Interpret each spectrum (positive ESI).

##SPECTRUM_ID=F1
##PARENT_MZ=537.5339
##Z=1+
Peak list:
281.2952 | 27.2 C18H37N2+
282.2790 | 100.0 C18H36NO+
299.3056 | 49.0 C18H39N2O+
537.5350 | 2.4 C34H69N2O2+ (precursor)
Result: Likely N-[2-(hexadecanoylamino)ethyl]hexadecanamide, CCCCCCCCCCCCCCCC(=O)NCCNC(=O)CCCCCCCCCCCCCCC or a close isomer (C34H68N2O2, [M+H]+). Class: Fatty Acyls. RT = 57.3 min.
Possible structures for C34H68N2O2 [M+H]+ (probability): N-[2-(hexadecanoylamino)ethyl]hexadecanamide, CCCCCCCCCCCCCCCC(=O)NCCNC(=O)CCCCCCCCCCCCCCC, p=0.73; 2-hexyl-N-[2-(2-hexyldecanoylamino)ethyl]decanamide, CCCCCCCCC(CCCCCC)C(=O)NCCNC(=O)C(CCCCCC)CCCCCCCC, p=0.04; other, p=0.23

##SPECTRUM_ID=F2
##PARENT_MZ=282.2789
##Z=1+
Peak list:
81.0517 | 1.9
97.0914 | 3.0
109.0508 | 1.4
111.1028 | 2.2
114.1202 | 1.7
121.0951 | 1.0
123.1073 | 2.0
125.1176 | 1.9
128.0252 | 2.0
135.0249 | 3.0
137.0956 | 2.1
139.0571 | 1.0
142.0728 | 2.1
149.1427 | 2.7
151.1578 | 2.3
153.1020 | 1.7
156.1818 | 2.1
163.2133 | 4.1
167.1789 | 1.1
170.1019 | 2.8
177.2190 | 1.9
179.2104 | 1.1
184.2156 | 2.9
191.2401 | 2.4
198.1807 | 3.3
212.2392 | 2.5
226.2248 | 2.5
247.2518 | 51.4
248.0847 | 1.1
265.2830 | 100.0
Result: Best ion formula, uncertain: C18H36NO+. Some main peaks are unassigned, so the spectrum may be mixed. RT = 57.4 min

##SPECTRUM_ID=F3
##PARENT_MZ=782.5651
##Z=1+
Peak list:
183.9901 | 12.3
341.2932 | 1.4
599.5601 | 12.4 C37H75O5+ (C5H7NNaO3P lost)
627.5939 | 100.0
641.6182 | 19.9
722.7793 | 4.2
723.5557 | 65.9
Result: Best ion formula, uncertain: C42H82NNaO8P+. This scan alone may not settle the call. RT = 57.4 min

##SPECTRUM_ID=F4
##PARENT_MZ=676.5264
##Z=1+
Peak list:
313.2629 | 23.1
364.2593 | 100.0 C22H36O4+•
392.2686 | 5.8
658.5569 | 13.8
Result: Best ion formula, uncertain: C37H75NO7P+. Class: Glycerophospholipids. This scan alone may not settle the call. RT = 57.5 min

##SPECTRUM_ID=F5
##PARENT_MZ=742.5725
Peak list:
146.9818 | 24.1 C2H5NaO4P+
184.0733 | 20.3
537.5238 | 41.2 C35H69O3+
559.5057 | 13.1
682.4836 | 2.2
683.4979 | 100.0 C37H73NaO7P+ (C3H9N lost)
742.5717 | 22.2 C40H82NNaO7P+ (precursor)
Result: Best ion formula, uncertain: C40H82NNaO7P+. Class: Glycerophospholipids. RT = 57.5 min

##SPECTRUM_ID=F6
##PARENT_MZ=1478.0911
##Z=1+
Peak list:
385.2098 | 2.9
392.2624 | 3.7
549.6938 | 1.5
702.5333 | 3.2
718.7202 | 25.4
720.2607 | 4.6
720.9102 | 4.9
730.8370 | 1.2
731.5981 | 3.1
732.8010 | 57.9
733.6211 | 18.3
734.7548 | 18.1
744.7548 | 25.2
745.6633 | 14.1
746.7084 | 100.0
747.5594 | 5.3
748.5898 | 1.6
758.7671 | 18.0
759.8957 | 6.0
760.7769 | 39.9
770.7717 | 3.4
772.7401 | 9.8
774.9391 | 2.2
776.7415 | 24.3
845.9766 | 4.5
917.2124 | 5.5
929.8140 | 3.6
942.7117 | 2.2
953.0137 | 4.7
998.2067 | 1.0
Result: Best ion formula, uncertain: C82H156N2NaO14P2+. Another ion of the same compound would help confirm this. Some main peaks are unassigned, so the spectrum may be mixed. RT = 57.7 min

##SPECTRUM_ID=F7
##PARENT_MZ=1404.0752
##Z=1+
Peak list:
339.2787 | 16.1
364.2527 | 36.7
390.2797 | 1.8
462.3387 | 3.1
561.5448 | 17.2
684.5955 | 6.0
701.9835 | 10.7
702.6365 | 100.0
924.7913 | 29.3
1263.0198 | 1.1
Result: The ion is C78H153N2O14P2+. Another ion of the same compound would help confirm this. Some main peaks are unassigned, so the spectrum may be mixed. RT = 57.7 min

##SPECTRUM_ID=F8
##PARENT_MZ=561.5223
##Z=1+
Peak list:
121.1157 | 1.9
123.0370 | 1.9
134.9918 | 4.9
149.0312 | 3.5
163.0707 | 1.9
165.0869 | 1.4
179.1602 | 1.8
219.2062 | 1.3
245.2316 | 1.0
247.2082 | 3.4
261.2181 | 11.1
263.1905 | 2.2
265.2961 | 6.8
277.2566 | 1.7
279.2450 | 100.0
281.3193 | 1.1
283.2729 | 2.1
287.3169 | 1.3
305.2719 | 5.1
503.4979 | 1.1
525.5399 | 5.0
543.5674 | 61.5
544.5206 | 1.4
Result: Best ion formula, uncertain: C37H69O3+. This scan alone may not settle the call. Some main peaks are unassigned, so the spectrum may be mixed. RT = 57.7 min

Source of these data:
Source: Homo sapiens
Mass spectrometer: LTQ Orbitrap Velos
Method: lipidomics, positive mode
Time: 12 hours
Treatment: MERS-CoV expressing RFP infection
Material: Calu-3 2B4 cells
Title: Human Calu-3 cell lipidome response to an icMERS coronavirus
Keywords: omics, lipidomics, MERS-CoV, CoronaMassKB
